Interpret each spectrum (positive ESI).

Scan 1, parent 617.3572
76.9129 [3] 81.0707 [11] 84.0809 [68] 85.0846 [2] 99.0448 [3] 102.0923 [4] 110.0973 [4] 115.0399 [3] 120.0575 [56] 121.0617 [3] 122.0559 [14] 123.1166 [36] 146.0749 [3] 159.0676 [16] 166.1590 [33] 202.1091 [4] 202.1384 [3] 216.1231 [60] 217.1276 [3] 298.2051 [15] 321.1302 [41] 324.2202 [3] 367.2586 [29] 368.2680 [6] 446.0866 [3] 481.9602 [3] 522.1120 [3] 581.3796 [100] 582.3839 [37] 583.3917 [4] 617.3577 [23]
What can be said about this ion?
Precursor loses HCl to 581.3796. By mass alone: 166.1590 C11H20N+, 123.1166 C9H15+, 84.0809 C5H10N+, 81.0707 C6H9+. Possible markers: 84.0809 (lysine or pipecolate immonium). Retention time: 3.3 min.

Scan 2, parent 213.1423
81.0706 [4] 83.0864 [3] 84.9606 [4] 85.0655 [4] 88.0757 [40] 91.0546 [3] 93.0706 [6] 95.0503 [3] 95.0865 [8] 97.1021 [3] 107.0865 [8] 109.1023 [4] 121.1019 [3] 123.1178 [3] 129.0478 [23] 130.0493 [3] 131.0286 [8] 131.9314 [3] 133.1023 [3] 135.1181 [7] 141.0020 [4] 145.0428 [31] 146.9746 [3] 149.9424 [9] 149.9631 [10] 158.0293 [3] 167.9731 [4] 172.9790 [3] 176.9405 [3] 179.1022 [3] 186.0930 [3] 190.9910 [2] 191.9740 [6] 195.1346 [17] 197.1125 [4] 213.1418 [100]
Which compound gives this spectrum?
By mass alone: 123.1178 C9H15+, 121.1019 C9H13+, 107.0865 C8H11+, 97.1021 C7H13+, 95.0865 C7H11+, 93.0706 C7H9+, 83.0864 C6H11+, 81.0706 C6H9+. Retention time: 3.4 min.

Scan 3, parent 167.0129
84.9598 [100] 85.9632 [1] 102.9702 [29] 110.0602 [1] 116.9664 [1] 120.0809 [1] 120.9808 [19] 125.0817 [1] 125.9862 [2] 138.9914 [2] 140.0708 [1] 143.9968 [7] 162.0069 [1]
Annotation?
Likely inorganic or metal-containing ion. Retention time: 3.3 min.

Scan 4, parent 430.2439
81.0700 [8][C6H9+] 84.0808 [6][C5H10N+ tetrahydropyridinium (piperidine type)] 95.0854 [1] 99.0440 [6][C5H7O2+] 102.0913 [8][C5H12NO+] 115.0389 [12][C5H7O3+ from *C(=O)CCC(=O)OC] 123.1167 [25][C9H15+] 124.1201 [3] 133.0495 [1] 159.0651 [27][C7H11O4+ from *CCOC(=O)CCC(=O)OC] 160.0685 [2] 176.0916 [4][C7H14NO4+] 216.1230 [100][C10H18NO4+] 217.1264 [13] 242.1384 [4] 298.2002 [2] 430.2433 [30][precursor]
Best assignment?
Likely COC(=O)CCC(=O)OCCN1C(C)(C)CC(OC(=O)CCC(=O)OC)CC1(C)C (C21H35NO8, [M+H]+). Likely class: Carboxylic acids and derivatives. Retention time: 3.3 min.
Structure candidates for C21H35NO8 [M+H]+, most likely first: COC(=O)CCC(=O)OCCN1C(C)(C)CC(OC(=O)CCC(=O)OC)CC1(C)C 0.78 | not listed 0.22

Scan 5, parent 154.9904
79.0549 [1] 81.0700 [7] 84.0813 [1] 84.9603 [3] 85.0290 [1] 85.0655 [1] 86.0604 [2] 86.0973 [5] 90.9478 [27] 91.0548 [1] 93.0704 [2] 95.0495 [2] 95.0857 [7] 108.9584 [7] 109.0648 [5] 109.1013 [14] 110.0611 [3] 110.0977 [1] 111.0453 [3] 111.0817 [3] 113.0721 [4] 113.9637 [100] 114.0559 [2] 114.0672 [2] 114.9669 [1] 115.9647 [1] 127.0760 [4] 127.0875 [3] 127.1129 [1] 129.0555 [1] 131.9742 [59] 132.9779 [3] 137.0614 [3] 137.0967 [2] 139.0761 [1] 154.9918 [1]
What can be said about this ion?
Likely iron adduct ion: FeC4H7N2O+. Retention time: 3.2 min.

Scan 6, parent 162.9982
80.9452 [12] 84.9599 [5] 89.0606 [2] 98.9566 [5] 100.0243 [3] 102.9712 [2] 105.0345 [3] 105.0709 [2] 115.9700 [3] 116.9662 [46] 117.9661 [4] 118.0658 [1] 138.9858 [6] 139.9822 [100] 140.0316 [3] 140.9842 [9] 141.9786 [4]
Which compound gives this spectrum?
Likely inorganic or metal-containing ion. Retention time: 3.1 min.

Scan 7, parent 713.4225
81.0700 [8][C6H9+] 84.0809 [25][C5H10N+] 85.0838 [1] 95.0851 [1] 99.0440 [5][C5H7O2+] 102.0914 [7][C5H12NO+] 110.0959 [1] 115.0389 [8][C5H7O3+] 123.1168 [25][C9H15+] 124.1204 [3] 133.0492 [1] 145.0491 [1] 159.0652 [21][C7H11O4+] 160.0682 [2] 166.1593 [7][C11H20N+] 167.1622 [1] 202.1073 [7][C9H16NO4+] 216.1231 [100][C10H18NO4+] 217.1267 [12] 242.1386 [6][C12H20NO4+] 245.1492 [1] 285.1807 [7][C14H25N2O4+] 298.2005 [32][C16H28NO4+] 299.2034 [5] 324.2160 [2] 499.3008 [11][C25H43N2O8+] 500.3039 [3] 713.4222 [39][precursor]
Best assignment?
Tentative composition C36H61N2O12+. Retention time: 3.3 min.

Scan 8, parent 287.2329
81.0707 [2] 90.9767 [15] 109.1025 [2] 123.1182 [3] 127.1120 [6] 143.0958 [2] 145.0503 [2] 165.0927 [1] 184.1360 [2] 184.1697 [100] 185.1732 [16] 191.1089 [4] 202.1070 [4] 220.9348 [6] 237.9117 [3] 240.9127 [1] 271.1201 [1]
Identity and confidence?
Tentative composition C18H32NaO+. This ion alone may not settle the call. Some main peaks are unassigned, so the spectrum may be mixed. Retention time: 3.4 min.

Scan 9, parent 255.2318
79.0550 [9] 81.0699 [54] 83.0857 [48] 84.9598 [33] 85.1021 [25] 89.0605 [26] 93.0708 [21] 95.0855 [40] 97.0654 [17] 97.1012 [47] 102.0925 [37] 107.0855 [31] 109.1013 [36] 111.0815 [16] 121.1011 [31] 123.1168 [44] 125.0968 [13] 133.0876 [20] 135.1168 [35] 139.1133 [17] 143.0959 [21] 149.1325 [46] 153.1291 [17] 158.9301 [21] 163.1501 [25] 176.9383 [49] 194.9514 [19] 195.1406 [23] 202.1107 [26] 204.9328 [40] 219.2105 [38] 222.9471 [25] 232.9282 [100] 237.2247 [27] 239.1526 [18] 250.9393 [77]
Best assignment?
Composition C16H31O2+; not identified further. Some main peaks are unassigned, so the spectrum may be mixed. Retention time: 3.3 min.

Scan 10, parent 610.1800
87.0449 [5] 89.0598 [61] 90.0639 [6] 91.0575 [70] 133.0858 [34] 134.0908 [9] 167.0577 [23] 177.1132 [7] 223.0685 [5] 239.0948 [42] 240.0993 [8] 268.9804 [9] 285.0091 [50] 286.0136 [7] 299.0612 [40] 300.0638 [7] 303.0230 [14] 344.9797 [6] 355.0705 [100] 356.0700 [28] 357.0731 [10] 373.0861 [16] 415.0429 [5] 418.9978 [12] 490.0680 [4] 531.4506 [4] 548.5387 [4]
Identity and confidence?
Likely siloxane background ion. A better scan would help confirm this. Retention time: 3.1 min.

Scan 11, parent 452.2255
81.0707 [3] 84.0808 [65][C5H10N+] 85.0848 [3] 89.0605 [2] 110.0973 [3] 115.0397 [3] 120.0587 [2] 122.0553 [3] 123.1167 [23][C9H15+] 124.1217 [2] 133.0507 [2] 166.1591 [28][C11H20N+] 167.1645 [2] 216.1261 [3] 242.1404 [2] 267.2321 [1] 293.3438 [1] 298.1700 [6] 298.2005 [100] 299.2034 [20] 413.2726 [2] 452.2258 [25][precursor]
What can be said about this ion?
Tentatively COC(=O)CCC(=O)OCCN1C(C)(C)CC(OC(=O)CCC(=O)OC)CC1(C)C (C21H35NO8, [M+Na]+). Retention time: 3.3 min.
Structure candidates for C21H35NO8 [M+Na]+, most likely first: COC(=O)CCC(=O)OCCN1C(C)(C)CC(OC(=O)CCC(=O)OC)CC1(C)C 0.52 | not listed 0.48

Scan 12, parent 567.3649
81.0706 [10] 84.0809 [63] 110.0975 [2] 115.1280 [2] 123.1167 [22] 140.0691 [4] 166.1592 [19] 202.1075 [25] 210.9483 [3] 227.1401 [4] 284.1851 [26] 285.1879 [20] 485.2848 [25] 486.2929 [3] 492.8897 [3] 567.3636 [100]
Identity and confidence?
By mass alone: 166.1592 C11H20N+, 123.1167 C9H15+, 84.0809 C5H10N+, 81.0706 C6H9+. Possible markers: 84.0809 (lysine or pipecolate immonium). Retention time: 3.2 min.

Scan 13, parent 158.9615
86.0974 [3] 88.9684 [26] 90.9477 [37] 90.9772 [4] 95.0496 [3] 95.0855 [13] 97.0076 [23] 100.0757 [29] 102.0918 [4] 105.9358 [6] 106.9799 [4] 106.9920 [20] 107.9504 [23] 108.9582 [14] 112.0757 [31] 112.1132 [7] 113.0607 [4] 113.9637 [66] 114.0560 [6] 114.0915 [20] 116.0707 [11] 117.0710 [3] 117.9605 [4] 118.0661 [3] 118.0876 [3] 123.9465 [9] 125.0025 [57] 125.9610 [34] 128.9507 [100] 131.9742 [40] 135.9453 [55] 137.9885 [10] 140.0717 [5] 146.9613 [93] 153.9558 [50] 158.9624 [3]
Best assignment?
Likely inorganic or metal-containing ion. Retention time: 3.3 min.

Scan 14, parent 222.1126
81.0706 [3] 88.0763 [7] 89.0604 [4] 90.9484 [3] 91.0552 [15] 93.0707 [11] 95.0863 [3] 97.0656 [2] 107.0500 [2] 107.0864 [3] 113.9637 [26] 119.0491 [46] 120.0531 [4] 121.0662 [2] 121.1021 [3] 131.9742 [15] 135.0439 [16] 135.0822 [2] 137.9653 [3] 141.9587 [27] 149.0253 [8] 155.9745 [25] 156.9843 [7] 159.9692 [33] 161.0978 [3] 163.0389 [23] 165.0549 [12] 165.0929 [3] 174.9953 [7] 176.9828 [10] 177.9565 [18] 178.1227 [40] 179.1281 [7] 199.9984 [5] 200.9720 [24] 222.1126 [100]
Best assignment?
Tentative composition C12H16NO3+. Retention time: 3.4 min.

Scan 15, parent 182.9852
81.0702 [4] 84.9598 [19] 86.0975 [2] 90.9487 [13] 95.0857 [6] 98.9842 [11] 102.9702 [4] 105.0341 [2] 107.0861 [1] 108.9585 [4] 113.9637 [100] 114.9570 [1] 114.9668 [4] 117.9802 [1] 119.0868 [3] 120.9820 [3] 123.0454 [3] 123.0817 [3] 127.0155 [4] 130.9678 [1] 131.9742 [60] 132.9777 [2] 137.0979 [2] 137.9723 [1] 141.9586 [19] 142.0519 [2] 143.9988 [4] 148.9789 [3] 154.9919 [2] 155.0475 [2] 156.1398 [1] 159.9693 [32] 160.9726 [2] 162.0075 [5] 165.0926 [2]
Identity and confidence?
Likely inorganic or metal-containing ion. Retention time: 3.4 min.

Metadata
Listed for the study as a whole: Homo sapiens, Propionibacterium acnes
Acquired on: Q Exactive
Preparation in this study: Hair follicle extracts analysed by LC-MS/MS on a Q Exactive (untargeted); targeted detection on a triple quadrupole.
Data set: hair follicles propimycin detection
Tags: skin, hair follicles, antibiotics, propimycin, cyclic peptide
